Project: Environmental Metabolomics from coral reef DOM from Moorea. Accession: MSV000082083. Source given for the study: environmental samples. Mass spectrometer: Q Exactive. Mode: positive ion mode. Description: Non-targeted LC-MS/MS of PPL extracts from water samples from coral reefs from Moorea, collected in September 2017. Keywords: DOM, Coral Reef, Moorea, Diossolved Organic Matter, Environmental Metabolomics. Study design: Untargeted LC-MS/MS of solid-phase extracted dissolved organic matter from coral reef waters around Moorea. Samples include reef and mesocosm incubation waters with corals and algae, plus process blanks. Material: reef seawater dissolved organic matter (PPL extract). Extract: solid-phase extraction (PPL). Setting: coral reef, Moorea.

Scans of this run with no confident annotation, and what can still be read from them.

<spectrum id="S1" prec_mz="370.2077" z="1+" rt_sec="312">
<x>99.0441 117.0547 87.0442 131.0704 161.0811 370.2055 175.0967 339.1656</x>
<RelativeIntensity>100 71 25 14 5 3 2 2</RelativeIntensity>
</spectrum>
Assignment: Tentatively COC(=O)CCOCCOCCOCCOCCOCCC(=O)O or a related isomer (C15H28O9, [M+NH4]+). Class: Carboxylic acids and derivatives.
Annotated peaks: m/z 370.2055 C15H32NO9+ (precursor); m/z 161.0811 C7H13O4+; m/z 131.0704 C6H11O3+; m/z 117.0547 C5H9O3+; m/z 99.0441 C5H7O2+; m/z 87.0442 C4H7O2+
Structure candidates for C15H28O9 [M+NH4]+, most likely first: COC(=O)CCOCCOCCOCCOCCOCCC(=O)O (0.36); COC(=O)CCOCCOCCOCCOCCOCC(=O)OC (0.16); something else (0.48)

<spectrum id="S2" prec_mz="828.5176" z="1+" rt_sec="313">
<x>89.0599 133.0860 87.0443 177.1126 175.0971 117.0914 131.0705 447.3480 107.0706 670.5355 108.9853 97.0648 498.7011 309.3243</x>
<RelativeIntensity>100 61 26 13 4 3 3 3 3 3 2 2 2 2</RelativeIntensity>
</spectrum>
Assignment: [M+NH4]+ of C36H74O19; best candidate, uncertain: OCCOCCOCCOCCOCCOCCOCCOCCOCCOCCOCCOCCOCCOCCOCCOCCOCCOCCO. Class: Organooxygen compounds.
Annotated peaks: m/z 177.1126 C8H17O4+; m/z 133.0860 C6H13O3+; m/z 89.0599 C4H9O2+; m/z 87.0443 C4H7O2+
Structure candidates for C36H74O19 [M+NH4]+, most likely first: OCCOCCOCCOCCOCCOCCOCCOCCOCCOCCOCCOCCOCCOCCOCCOCCOCCOCCO (0.70); something else (0.30)

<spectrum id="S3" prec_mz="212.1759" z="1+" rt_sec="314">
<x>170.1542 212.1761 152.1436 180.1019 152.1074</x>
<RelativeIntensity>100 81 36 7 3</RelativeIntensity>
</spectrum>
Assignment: Ion C11H22N3O+, likely [M+H]+ of C11H21N3O; structure open.
Annotated peaks: m/z 212.1761 C11H22N3O+ (precursor); m/z 170.1542 C10H20NO+ loss of CH2N2; m/z 152.1436 C10H18N+ loss of CH4N2O

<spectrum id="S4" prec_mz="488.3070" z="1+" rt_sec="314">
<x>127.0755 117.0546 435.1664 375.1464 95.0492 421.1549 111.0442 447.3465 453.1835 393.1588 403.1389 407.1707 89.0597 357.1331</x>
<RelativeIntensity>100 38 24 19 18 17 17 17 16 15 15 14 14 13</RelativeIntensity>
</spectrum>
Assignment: Ion C21H46NO11+, likely [M+NH4]+ of C21H42O11; structure open. Some main peaks are unassigned, so the spectrum may be mixed.

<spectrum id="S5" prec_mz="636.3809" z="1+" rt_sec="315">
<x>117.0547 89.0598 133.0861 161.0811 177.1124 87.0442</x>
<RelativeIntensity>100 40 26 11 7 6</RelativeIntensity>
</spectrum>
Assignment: [M+NH4]+ of C27H54O15, probably COC(=O)COCCOCCOCCOCCOCCOCCOCCOCCOCCOCCOCCOCCO. Class: Carboxylic acids and derivatives.
Annotated peaks: m/z 177.1124 C8H17O4+ (*CCOCCOCCOCCO); m/z 161.0811 C7H13O4+; m/z 133.0861 C6H13O3+ (*CCOCCOCCO); m/z 117.0547 C5H9O3+; m/z 89.0598 C4H9O2+ (*CCOCCO); m/z 87.0442 C4H7O2+
Structure candidates for C27H54O15 [M+NH4]+, most likely first: COC(=O)COCCOCCOCCOCCOCCOCCOCCOCCOCCOCCOCCOCCO (0.74); O=C(O)CCOCCOCCOCCOCCOCCOCCOCCOCCOCCOCCOCCOCCO (0.06); something else (0.20)

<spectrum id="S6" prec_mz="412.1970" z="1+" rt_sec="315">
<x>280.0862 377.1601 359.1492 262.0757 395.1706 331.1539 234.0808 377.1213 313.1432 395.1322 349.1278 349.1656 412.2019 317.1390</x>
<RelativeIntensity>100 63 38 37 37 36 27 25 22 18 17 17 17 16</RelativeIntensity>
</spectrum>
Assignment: Ion C20H30NO8+, likely [M+NH4]+ of C20H26O8; structure open.
Annotated peaks: m/z 412.2019 C20H30NO8+ (precursor); m/z 395.1706 C20H27O8+ loss of NH3; m/z 377.1601 C20H25O7+ loss of H2O + NH3; m/z 359.1492 C20H23O6+ loss of 2 H2O + NH3; m/z 349.1656 C19H25O6+ loss of CH5NO2; m/z 349.1278 C18H21O7+ loss of C2H9NO; m/z 331.1539 C19H23O5+ loss of CH7NO3; m/z 317.1390 C18H21O5+ loss of C2H9NO3; m/z 313.1432 C19H21O4+ loss of CH9NO4

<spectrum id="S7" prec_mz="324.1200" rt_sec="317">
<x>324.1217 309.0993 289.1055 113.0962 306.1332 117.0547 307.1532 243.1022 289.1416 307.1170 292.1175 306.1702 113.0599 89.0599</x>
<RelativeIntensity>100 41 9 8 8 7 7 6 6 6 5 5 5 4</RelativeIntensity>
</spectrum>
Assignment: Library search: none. No formula scored well. Low-mass fragments fit 117.0547 C5H9O3+, 113.0962 C7H13O+, 113.0599 C6H9O2+, 89.0599 C4H9O2+.

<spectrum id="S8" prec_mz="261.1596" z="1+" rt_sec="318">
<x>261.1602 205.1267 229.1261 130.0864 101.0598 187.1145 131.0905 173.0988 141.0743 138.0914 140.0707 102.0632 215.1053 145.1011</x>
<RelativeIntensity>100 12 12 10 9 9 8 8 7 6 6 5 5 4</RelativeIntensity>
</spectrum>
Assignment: Ion formula probably C15H21N2O2+. This ion alone may not settle the call.
Annotated peaks: m/z 261.1602 C15H21N2O2+ (precursor); m/z 145.1011 C11H13+; m/z 140.0707 C7H10NO2+; m/z 138.0914 C8H12NO+; m/z 130.0864 C6H12NO2+; m/z 101.0598 C5H9O2+

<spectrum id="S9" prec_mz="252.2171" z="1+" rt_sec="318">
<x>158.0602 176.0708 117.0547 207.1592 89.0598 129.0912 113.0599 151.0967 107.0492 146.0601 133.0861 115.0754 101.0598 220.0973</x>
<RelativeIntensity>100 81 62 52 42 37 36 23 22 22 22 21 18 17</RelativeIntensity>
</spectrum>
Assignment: Ion C12H30NO4+, likely [M+NH4]+ of C12H26O4; structure open. Class: Organooxygen compounds. A better scan would help confirm this.
Annotated peaks: m/z 207.1592 C10H23O4+ loss of C2H7N; m/z 151.0967 C6H15O4+; m/z 133.0861 C6H13O3+; m/z 129.0912 C7H13O2+; m/z 117.0547 C5H9O3+; m/z 115.0754 C6H11O2+; m/z 113.0599 C6H9O2+; m/z 101.0598 C5H9O2+; m/z 89.0598 C4H9O2+

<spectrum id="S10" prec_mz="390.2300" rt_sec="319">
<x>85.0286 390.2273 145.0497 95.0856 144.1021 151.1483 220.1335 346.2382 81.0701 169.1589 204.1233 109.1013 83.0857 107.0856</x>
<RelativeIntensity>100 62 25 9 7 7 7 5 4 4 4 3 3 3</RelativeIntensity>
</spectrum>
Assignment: Ion formula probably C22H32NO5+.
Annotated peaks: m/z 390.2273 C22H32NO5+ (precursor); m/z 346.2382 C21H32NO3+ loss of CO2; m/z 220.1335 C13H18NO2+; m/z 151.1483 C11H19+; m/z 145.0497 C6H9O4+; m/z 144.1021 C7H14NO2+; m/z 95.0856 C7H11+; m/z 85.0286 C4H5O2+

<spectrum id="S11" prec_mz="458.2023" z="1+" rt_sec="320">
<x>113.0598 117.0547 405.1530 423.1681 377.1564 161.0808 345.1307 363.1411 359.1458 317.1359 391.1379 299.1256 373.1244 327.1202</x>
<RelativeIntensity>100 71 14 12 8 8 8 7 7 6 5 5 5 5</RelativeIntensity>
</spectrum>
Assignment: Ion C21H32NO10+, likely [M+NH4]+ of C21H28O10; structure open. A better scan would help confirm this.
Annotated peaks: m/z 391.1379 C20H23O8+ loss of CH9NO2; m/z 161.0808 C7H13O4+; m/z 117.0547 C5H9O3+; m/z 113.0598 C6H9O2+

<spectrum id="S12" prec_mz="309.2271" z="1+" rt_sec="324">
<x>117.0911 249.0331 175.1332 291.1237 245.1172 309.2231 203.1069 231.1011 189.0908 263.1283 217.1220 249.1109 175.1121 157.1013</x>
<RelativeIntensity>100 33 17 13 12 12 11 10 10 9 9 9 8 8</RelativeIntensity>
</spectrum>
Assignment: Tentatively PPG (5), CC(O)COC(C)COC(C)COC(C)COC(C)CO or a related isomer (C15H32O6, [M+H]+).
Annotated peaks: m/z 175.1332 C9H19O3+; m/z 157.1013 C12H13+; m/z 117.0911 C6H13O2+

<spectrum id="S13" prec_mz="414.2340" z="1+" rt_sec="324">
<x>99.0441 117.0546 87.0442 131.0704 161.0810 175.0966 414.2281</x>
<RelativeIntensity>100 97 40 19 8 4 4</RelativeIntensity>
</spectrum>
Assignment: Tentatively COC(=O)CCOCCOCCOCCOCCOCCOCC(=O)OC or a related isomer (C17H32O10, [M+NH4]+). Class: Carboxylic acids and derivatives.
Annotated peaks: m/z 175.0966 C8H15O4+; m/z 161.0810 C7H13O4+; m/z 131.0704 C6H11O3+; m/z 117.0546 C5H9O3+; m/z 99.0441 C5H7O2+; m/z 87.0442 C4H7O2+
Structure candidates for C17H32O10 [M+NH4]+, most likely first: COC(=O)CCOCCOCCOCCOCCOCCOCCC(=O)O (0.22); COC(=O)CCOCCOCCOCCOCCOCCOCC(=O)OC (0.10); something else (0.68)

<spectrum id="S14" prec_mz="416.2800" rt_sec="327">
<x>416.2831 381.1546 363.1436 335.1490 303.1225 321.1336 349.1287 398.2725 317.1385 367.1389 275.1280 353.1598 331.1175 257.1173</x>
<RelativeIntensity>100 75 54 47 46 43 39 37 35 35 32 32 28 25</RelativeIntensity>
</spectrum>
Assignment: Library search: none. No formula scored well.

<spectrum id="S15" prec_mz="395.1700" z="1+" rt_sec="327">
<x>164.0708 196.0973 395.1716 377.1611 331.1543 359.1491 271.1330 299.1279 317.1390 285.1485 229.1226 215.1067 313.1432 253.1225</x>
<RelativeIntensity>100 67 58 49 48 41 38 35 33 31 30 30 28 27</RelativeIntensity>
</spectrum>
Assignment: Ion C20H27O8+, likely [M+H]+ of C20H26O8; structure open.
Annotated peaks: m/z 395.1716 C20H27O8+ (precursor); m/z 377.1611 C20H25O7+ loss of H2O; m/z 359.1491 C20H23O6+ loss of 2 H2O; m/z 331.1543 C19H23O5+ loss of CH2O2 + H2O; m/z 317.1390 C18H21O5+ loss of C2H6O3; m/z 313.1432 C19H21O4+ loss of CH6O4; m/z 299.1279 C18H19O4+ loss of C2H8O4; m/z 285.1485 C18H21O3+; m/z 271.1330 C17H19O3+; m/z 253.1225 C17H17O2+; m/z 229.1226 C15H17O2+; m/z 215.1067 C14H15O2+

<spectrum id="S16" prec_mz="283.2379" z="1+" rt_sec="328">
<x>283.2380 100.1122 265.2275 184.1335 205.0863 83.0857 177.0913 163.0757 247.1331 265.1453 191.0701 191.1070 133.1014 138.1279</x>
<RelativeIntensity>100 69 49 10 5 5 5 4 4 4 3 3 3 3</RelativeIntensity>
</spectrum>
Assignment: Ion C16H31N2O2+, likely [M+H]+ of C16H30N2O2; structure open. A better scan would help confirm this.
Annotated peaks: m/z 283.2380 C16H31N2O2+ (precursor); m/z 265.2275 C16H29N2O+ loss of H2O; m/z 184.1335 C10H18NO2+ loss of C6H13N; m/z 138.1279 C9H16N+; m/z 133.1014 C10H13+; m/z 100.1122 C6H14N+; m/z 83.0857 C6H11+
Structure candidates for C16H30N2O2 [M+H]+, most likely first: 1,8-diazacyclooctadecane-9,18-dione, O=C1CCCCCCCCC(=O)NCCCCCCN1 (0.36); something else (0.64)

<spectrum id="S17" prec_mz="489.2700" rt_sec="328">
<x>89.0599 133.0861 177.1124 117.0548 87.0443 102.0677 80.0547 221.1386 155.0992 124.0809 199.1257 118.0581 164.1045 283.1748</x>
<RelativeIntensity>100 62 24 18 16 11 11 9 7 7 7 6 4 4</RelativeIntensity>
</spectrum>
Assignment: Ion C24H41O10+, likely [2M+H]+ of C12H20O5; structure open. This ion alone may not settle the call.
Annotated peaks: m/z 221.1386 C10H21O5+; m/z 177.1124 C8H17O4+; m/z 133.0861 C6H13O3+; m/z 117.0548 C5H9O3+; m/z 89.0599 C4H9O2+; m/z 87.0443 C4H7O2+

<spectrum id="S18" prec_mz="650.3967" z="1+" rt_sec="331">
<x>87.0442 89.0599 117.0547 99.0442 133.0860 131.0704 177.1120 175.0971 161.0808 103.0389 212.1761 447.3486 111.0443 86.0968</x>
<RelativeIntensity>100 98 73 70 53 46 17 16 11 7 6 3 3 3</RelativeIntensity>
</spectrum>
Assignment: Tentatively COC(=O)CCOCCOCCOCCOCCOCCOCCOCCOCCOCCOCCOCCOCCO or a related isomer (C28H56O15, [M+NH4]+).
Annotated peaks: m/z 177.1120 C8H17O4+; m/z 175.0971 C8H15O4+; m/z 161.0808 C7H13O4+; m/z 133.0860 C6H13O3+; m/z 131.0704 C6H11O3+; m/z 117.0547 C5H9O3+; m/z 103.0389 C4H7O3+; m/z 99.0442 C5H7O2+; m/z 89.0599 C4H9O2+; m/z 87.0442 C4H7O2+
Structure candidates for C28H56O15 [M+NH4]+, most likely first: COC(=O)CCOCCOCCOCCOCCOCCOCCOCCOCCOCCOCCOCCOCCO (0.39); CC(=O)OCCOCCOCCOCCOCCOCCOCCOCCOCCOCCOCCOCCOCCO (0.06); something else (0.55)

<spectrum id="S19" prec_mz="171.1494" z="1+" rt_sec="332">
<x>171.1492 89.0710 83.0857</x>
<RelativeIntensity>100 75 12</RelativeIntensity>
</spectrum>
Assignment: Ion C9H19N2O+, likely [M+H]+ of C9H18N2O; structure open.
Annotated peaks: m/z 171.1492 C9H19N2O+ (precursor); m/z 89.0710 C3H9N2O+ loss of C6H10; m/z 83.0857 C6H11+ loss of C3H8N2O
Structure candidates for C9H18N2O [M+H]+, most likely first: 2-amino-N-cyclohexylpropanamide, CC(N)C(=O)NC1CCCCC1 (0.08); 2-(methylamino)-N-(1-methylcyclopentyl)acetamide, CNCC(=O)NC1(C)CCCC1 (0.04); 1-Cyclohexyl-3-ethylurea, CCNC(=O)NC1CCCCC1 (0.04); something else (0.84)

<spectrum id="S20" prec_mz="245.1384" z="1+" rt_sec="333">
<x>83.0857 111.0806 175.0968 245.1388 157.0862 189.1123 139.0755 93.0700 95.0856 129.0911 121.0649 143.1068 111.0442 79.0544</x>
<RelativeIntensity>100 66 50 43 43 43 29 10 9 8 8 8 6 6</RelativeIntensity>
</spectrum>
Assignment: Ion C12H21O5+, likely [M+H]+ of C12H20O5; structure open.
Annotated peaks: m/z 245.1388 C12H21O5+ (precursor); m/z 189.1123 C9H17O4+ loss of C3H4O; m/z 175.0968 C8H15O4+ loss of C4H6O; m/z 157.0862 C8H13O3+ loss of C4H8O2; m/z 143.1068 C8H15O2+; m/z 139.0755 C8H11O2+; m/z 129.0911 C7H13O2+; m/z 121.0649 C8H9O+; m/z 111.0806 C7H11O+; m/z 111.0442 C6H7O2+; m/z 95.0856 C7H11+; m/z 93.0700 C7H9+; m/z 83.0857 C6H11+; m/z 79.0544 C6H7+

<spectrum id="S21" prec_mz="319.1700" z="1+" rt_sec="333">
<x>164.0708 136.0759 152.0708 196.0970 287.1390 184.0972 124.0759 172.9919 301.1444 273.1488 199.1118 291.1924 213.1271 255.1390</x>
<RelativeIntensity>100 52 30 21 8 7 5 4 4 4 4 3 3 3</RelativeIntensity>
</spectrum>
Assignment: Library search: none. No formula scored well. Low-mass fragments fit 124.0759 C7H10NO+.

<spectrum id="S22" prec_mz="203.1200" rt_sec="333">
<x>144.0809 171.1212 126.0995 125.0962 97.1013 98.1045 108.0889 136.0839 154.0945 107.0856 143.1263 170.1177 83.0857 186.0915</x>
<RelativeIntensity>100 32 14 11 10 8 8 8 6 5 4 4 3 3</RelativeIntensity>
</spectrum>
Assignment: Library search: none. No formula scored well. Low-mass fragments fit 144.0809 C10H10N+, 125.0962 C8H13O+, 97.1013 C7H13+.

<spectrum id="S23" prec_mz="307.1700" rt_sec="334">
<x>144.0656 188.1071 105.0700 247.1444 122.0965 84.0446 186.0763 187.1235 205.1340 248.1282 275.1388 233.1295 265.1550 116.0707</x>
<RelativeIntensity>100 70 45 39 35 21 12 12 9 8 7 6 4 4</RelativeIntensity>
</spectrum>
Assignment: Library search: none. No formula scored well. Low-mass fragments fit 144.0656 C6H10NO3+, 122.0965 C8H12N+, 105.0700 C8H9+, 84.0446 C4H6NO+. Possible markers: 84.0446 (glutamate or glutamine fragment).

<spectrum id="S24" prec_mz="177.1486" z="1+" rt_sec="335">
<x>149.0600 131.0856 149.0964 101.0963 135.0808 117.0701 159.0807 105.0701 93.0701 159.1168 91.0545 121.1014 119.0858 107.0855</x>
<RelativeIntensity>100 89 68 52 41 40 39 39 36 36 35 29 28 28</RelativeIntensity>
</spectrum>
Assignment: Ion C9H21O3+, likely [M+H]+ of C9H20O3; structure open.

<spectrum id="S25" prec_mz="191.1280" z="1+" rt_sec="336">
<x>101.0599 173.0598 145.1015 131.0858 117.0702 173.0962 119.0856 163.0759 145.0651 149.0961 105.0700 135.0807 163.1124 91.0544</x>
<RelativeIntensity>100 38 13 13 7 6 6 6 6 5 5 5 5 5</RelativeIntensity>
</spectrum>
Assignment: Ion C9H19O4+, likely [M+H]+ of C9H18O4; structure open.
Annotated peaks: m/z 119.0856 C9H11+ loss of H8O4; m/z 105.0700 C8H9+ loss of CH10O4; m/z 101.0599 C5H9O2+ loss of C4H10O2; m/z 91.0544 C7H7+
Structure candidates for C9H18O4 [M+H]+, most likely first: 1-(1-methoxypropan-2-yloxy)propan-2-yl acetate, COCC(C)OCC(C)OC(C)=O (0.11); something else (0.89)

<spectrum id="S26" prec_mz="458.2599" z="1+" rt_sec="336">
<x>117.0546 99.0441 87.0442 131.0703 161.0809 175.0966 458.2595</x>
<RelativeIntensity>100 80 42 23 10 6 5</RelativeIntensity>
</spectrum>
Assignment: Tentatively COC(=O)CCOCCOCCOCCOCCOCCOCCOCC(=O)OC or a related isomer (C19H36O11, [M+NH4]+). Class: Carboxylic acids and derivatives.
Annotated peaks: m/z 458.2595 C19H40NO11+ (precursor); m/z 175.0966 C8H15O4+; m/z 161.0809 C7H13O4+; m/z 131.0703 C6H11O3+; m/z 117.0546 C5H9O3+; m/z 99.0441 C5H7O2+; m/z 87.0442 C4H7O2+
Structure candidates for C19H36O11 [M+NH4]+, most likely first: COC(=O)CCOCCOCCOCCOCCOCCOCCOCCC(=O)O (0.22); COC(=O)CCOCCOCCOCCOCCOCCOCCOCC(=O)OC (0.14); something else (0.64)

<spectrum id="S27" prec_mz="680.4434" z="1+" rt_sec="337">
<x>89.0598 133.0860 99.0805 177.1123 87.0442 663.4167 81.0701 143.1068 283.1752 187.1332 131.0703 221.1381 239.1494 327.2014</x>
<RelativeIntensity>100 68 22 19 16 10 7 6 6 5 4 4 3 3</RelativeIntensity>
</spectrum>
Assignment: Tentatively OCCOCCOCCOCCOCCOCCOCCCCOCCOCCOCCOCCOCCOCCOCCO or a related isomer (C30H62O15, [M+NH4]+). Class: Organooxygen compounds.
Annotated peaks: m/z 663.4167 C30H63O15+ loss of NH3; m/z 283.1752 C12H27O7+; m/z 221.1381 C10H21O5+; m/z 187.1332 C10H19O3+; m/z 177.1123 C8H17O4+; m/z 143.1068 C8H15O2+; m/z 133.0860 C6H13O3+; m/z 131.0703 C6H11O3+; m/z 99.0805 C6H11O+; m/z 89.0598 C4H9O2+; m/z 87.0442 C4H7O2+; m/z 81.0701 C6H9+
Structure candidates for C30H62O15 [M+NH4]+, most likely first: CCOCCOCCOCCOCCOCCOCCOCCOCCOCCOCCOCCOCCOCCOCCO (0.30); OCCOCCOCCOCCOCCOCCOCCCCOCCOCCOCCOCCOCCOCCOCCO (0.17); something else (0.53)

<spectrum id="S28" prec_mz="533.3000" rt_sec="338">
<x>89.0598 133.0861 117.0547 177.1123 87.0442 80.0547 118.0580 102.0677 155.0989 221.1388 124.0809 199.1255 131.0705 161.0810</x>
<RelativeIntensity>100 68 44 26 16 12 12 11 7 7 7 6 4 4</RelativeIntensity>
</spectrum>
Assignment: Ion C22H46NO13+, likely [M+NH4]+ of C22H42O13; structure open. Class: Carboxylic acids and derivatives. What was isolated is the M+1 isotope of that ion.

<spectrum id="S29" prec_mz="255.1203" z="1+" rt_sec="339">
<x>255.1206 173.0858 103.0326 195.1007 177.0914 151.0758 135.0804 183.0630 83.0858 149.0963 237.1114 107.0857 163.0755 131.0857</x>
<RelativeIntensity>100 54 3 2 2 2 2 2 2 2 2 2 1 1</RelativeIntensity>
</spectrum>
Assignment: Ion formula probably C11H20NaO5+. A better scan would help confirm this.
